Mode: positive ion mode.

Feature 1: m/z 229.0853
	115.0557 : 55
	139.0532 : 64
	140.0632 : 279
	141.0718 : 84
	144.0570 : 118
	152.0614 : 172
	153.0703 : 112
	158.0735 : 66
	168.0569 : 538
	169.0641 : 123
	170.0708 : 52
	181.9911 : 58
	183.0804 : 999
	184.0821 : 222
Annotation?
Fragment formulas: 183.0804 C13H11O+, 169.0641 C12H9O+, 153.0703 C12H9+, 139.0532 C11H7+. Ion C14H13O3+, likely [M+H]+ of C14H12O3; structure open. Likely class: Naphthalenes. (p = 0.86). RT 4.2 min.
Candidates for C14H12O3 [M+H]+, with the chance of each: 2-(6-methoxynaphthalen-2-yl)prop-2-enoic acid, C=C(C(=O)O)c1ccc2cc(OC)ccc2c1 (0.06); 2-(4-methoxynaphthalen-1-yl)prop-2-enoic acid, C=C(C(=O)O)c1ccc(OC)c2ccccc12 (0.04); not listed (0.90)

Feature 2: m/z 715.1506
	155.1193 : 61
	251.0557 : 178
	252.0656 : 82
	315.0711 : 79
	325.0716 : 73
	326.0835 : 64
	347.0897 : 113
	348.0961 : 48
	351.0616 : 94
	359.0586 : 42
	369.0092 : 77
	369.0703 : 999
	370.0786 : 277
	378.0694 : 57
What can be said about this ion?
[2M+Na]+ of C16H14N2O7; a weak lead is COC(=O)c1c(C)nc(CO)c(C(=O)O)c1-c1ccccc1[N+](=O)[O-] or something close to it. Likely class: Benzene and substituted derivatives. Another ion of the same compound would help confirm this. (p = 0.51). RT 3.2 min.

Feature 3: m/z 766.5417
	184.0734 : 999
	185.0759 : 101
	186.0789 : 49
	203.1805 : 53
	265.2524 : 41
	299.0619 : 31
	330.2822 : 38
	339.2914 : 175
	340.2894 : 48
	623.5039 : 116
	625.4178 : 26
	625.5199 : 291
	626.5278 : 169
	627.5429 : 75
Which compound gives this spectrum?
The ion is C43H77NO8P+. Likely class: Glycerophospholipids. A better scan would help confirm this. (p = 0.90). RT 9.6 min.

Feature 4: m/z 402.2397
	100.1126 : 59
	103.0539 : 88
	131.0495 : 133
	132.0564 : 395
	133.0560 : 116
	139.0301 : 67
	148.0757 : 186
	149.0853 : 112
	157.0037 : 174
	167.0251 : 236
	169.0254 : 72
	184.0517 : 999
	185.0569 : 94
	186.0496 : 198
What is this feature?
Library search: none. No formula scored well. Small ions: 103.0539 C8H7+, 100.1126 C6H14N+. RT 4.5 min.

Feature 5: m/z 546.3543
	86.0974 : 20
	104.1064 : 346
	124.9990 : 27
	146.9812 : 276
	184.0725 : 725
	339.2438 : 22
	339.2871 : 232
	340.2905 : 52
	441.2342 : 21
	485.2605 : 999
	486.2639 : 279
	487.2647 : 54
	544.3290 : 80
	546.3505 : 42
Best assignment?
Fragments: 184.0725 C5H15NO4P+, 104.1064 C5H14NO+. The ion is C28H53NO7P+. RT 6.7 min.

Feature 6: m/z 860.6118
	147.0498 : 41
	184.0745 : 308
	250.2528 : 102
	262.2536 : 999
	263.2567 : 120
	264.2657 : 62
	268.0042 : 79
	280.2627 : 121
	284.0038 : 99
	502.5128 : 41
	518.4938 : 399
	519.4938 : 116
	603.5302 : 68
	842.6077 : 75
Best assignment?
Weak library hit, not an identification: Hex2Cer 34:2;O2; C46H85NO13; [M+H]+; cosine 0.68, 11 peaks. No formula scored well. RT 8.9 min.

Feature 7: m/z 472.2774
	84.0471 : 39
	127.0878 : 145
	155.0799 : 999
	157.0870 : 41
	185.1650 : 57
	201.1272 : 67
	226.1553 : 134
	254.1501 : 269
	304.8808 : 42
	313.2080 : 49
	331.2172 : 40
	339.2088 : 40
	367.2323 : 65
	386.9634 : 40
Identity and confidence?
Main product ions: 367.2323 C18H31N4O4+, 201.1272 C14H17O+, 185.1650 C10H21N2O+, 155.0799 C7H11N2O2+. Ion C21H38N5O7+, likely [M+H]+ of C21H37N5O7; structure open. Likely class: Polypeptides. (p = 0.90). RT 2.3 min.

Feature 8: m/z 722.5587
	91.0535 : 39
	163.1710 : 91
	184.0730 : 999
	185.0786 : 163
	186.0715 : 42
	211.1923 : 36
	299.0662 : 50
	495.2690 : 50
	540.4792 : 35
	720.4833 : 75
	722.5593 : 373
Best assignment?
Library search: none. Formula candidates: C42H76NO8+ (score 0.24, explains 69%). RT 9.7 min.

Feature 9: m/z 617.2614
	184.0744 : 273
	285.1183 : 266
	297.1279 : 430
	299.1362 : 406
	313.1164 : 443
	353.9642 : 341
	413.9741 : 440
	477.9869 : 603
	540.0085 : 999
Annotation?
Best ion formula, uncertain: C33H37N4O8+. A better scan would help confirm this. Some main peaks are unassigned, so the spectrum may be mixed. RT 5.3 min.

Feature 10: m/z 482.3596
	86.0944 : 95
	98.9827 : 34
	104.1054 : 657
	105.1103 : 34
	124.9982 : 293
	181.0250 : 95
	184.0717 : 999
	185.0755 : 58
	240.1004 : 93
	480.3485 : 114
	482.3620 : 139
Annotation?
Assigned ions: 184.0717 C5H15NO4P+, 104.1054 C5H14NO+. Likely the lipid LPC O-16:0 (C24H52NO6P, [M+H]+). (p = 0.75). RT 6.8 min.

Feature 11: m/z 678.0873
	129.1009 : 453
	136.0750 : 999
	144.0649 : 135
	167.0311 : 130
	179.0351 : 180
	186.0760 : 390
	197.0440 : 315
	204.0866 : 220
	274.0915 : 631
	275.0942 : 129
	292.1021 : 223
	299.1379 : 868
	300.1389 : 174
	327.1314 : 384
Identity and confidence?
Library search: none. No formula scored well. Small ions: 144.0649 C6H10NO3+. RT 3.3 min.

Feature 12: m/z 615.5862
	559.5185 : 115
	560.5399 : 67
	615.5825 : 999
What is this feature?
Reads as inorganic or metal-containing ion. A better scan would help confirm this. (p = 0.76). RT 11.3 min.

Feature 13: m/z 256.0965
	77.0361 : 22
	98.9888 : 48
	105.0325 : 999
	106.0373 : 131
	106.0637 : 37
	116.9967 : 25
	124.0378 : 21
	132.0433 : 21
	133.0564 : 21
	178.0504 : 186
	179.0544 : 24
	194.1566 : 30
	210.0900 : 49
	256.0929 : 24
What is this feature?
Peaks explained: 210.0900 C14H12NO+, 178.0504 C9H8NO3+, 105.0325 C7H5O+. Likely ketorolac, O=C(c1ccccc1)c1ccc2n1CCC2C(=O)O (C15H13NO3, [M+H]+). (p = 0.71). RT 4.5 min.
Candidates for C15H13NO3 [M+H]+, with the chance of each: ketorolac, O=C(c1ccccc1)c1ccc2n1CCC2C(=O)O (0.71); 3-(4-benzoyl-1-methylpyrrol-2-yl)prop-2-enoic acid, Cn1cc(C(=O)c2ccccc2)cc1C=CC(=O)O (0.04); not listed (0.25)

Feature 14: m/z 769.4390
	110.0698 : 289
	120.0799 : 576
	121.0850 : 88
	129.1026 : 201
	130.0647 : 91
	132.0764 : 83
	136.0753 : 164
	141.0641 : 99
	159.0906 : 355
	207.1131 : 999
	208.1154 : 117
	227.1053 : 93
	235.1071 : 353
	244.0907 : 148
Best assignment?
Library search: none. No formula scored well. Small ions: 130.0647 C9H8N+, 129.1026 C6H13N2O+. RT 5.4 min.

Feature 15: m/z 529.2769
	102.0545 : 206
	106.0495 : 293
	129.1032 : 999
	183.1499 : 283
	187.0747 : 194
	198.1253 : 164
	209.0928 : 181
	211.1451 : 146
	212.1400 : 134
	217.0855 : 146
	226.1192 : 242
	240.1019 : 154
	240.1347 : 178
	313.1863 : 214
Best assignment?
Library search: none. No formula scored well. Small ions: 106.0495 C3H8NO3+, 102.0545 C4H8NO2+. RT 2.8 min.

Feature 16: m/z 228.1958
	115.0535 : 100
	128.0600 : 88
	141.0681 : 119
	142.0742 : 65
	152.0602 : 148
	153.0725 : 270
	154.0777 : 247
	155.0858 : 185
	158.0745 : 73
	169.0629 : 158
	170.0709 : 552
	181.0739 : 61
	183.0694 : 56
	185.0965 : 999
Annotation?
Best ion formula, uncertain: C13H26NO2+. Some main peaks are unassigned, so the spectrum may be mixed. RT 5.0 min.

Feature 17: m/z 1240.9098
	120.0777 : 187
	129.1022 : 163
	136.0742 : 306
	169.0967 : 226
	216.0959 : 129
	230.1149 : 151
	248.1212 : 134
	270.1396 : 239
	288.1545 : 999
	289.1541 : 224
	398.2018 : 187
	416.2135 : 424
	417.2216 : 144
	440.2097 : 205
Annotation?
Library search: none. No formula scored well. RT 5.7 min.

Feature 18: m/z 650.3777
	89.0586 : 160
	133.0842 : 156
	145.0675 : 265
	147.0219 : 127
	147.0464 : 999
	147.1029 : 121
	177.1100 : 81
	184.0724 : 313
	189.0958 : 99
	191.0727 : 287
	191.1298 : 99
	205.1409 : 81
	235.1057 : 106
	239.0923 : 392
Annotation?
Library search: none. No formula scored well. Small ions: 89.0586 C4H9O2+. Often a marker: 89.0586 (polyethylene glycol unit); isomers are possible. RT 7.3 min.

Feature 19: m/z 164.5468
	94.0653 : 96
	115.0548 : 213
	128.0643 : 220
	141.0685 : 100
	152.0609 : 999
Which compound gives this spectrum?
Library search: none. No formula scored well. RT 5.1 min.

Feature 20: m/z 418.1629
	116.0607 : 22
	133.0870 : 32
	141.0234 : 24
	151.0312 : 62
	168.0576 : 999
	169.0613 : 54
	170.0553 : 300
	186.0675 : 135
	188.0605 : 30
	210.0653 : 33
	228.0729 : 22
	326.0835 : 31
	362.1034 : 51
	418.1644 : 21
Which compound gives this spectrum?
Fragments: 186.0675 C9H13ClNO+, 168.0576 C9H11ClN+, 151.0312 C9H8Cl+. Likely CC(NC(C)(C)C)C(OC1OC(C(=O)O)C(O)C(O)C1O)c1cccc(Cl)c1 or a close isomer (C19H28ClNO7, [M+H]+). Likely class: Organooxygen compounds. (p = 0.73). RT 3.2 min.
Candidates for C19H28ClNO7 [M+H]+, with the chance of each: CC(NC(C)(C)C)C(OC1OC(C(=O)O)C(O)C(O)C1O)c1cccc(Cl)c1 (0.73); CC(C(O)c1cccc(Cl)c1)N(C1OC(C(=O)O)C(O)C(O)C1O)C(C)(C)C (0.05); not listed (0.22)

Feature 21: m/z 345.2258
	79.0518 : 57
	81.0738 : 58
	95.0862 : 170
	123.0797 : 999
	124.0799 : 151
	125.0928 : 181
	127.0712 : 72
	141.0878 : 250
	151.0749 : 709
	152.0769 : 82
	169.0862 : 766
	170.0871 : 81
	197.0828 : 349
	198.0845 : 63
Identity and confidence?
Main product ions: 169.0862 C9H13O3+, 151.0749 C9H11O2+, 123.0797 C8H11O+, 95.0862 C7H11+. Best ion formula, uncertain: C18H33O6+. (p = 0.76). RT 6.3 min.
Candidates for C18H32O6 [M+H]+, with the chance of each: CC(C)(C)OC(=O)C(C)(CCCCCC(=O)O)C(=O)OC(C)(C)C (0.10); not listed (0.90)

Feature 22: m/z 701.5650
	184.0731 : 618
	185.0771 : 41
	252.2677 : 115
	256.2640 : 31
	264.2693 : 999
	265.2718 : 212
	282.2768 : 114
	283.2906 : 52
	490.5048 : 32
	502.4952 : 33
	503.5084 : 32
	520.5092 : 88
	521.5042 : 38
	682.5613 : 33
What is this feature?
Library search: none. Formula candidates: C39H77N2O8+ (score 0.08, explains 79%). RT 9.6 min.

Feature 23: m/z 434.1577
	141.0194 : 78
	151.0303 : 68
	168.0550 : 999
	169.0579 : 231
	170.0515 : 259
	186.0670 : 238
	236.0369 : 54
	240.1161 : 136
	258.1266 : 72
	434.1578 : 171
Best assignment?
Assigned ions: 258.1266 C13H21ClNO2+, 240.1161 C13H19ClNO+, 186.0670 C9H13ClNO+, 151.0303 C9H8Cl+. Best ion formula, uncertain: C19H29ClNO8+. (p = 0.70). RT 3.1 min.

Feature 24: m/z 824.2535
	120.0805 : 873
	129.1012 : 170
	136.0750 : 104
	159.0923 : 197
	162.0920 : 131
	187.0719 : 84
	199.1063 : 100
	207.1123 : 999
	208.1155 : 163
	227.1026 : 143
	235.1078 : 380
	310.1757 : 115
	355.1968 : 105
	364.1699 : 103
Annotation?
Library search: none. No formula scored well. Small ions: 120.0805 C8H10N+. Often a marker: 120.0805 (phenylalanine immonium); isomers are possible. RT 5.1 min.

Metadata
Species: Homo sapiens
Acquired on: maXis
Material: plasma
Title: S aureus infection biomarkers
Accession: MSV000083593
